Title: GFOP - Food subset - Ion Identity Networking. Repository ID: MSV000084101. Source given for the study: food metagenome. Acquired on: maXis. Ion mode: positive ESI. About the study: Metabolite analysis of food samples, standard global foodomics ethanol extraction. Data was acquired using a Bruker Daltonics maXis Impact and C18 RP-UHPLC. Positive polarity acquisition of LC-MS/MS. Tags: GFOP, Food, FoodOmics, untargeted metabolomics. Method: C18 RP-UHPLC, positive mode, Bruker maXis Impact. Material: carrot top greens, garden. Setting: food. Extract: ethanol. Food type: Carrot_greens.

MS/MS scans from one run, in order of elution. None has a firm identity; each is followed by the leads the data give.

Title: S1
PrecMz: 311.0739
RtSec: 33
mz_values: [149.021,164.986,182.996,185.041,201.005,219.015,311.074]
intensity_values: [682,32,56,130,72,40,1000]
assignment: ["C6H6NaO3+ loss of C6H10O5",null,null,null,null,null,"precursor"]
ID: Ion formula probably C12H16NaO8+. This ion alone may not settle the call.

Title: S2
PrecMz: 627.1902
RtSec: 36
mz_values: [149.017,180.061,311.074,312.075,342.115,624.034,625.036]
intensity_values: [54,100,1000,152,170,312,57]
assignment: [null,null,"C12H16NaO8+",null,null,null,null]
ID: Ion formula probably C26H36NaO16+.

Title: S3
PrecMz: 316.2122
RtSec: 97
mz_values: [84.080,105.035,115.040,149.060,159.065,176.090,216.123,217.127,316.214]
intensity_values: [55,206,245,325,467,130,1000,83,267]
assignment: ["C5H10N+",null,null,"C9H9O2+ loss of C7H21NO3","C7H11O4+ loss of C9H19NO",null,"C10H18NO4+ loss of C6H12O",null,"precursor"]
ID: Tentatively COC(=O)CCC(=O)OCCN1C(C)(C)CC(O)CC1(C)C or a related isomer (C16H29NO5, [M+H]+).
Candidates for C16H29NO5 [M+H]+, with the chance of each: COC(=O)CCC(=O)OCCN1C(C)(C)CC(O)CC1(C)C (41%) | C=C(CC(=O)OC)OOCCN1C(C)(C)CC(O)CC1(C)C (7%) | COC(=O)CCC(=O)OCCN1C(C)(C)CCC(O)C1(C)C (5%) | not listed (47%)
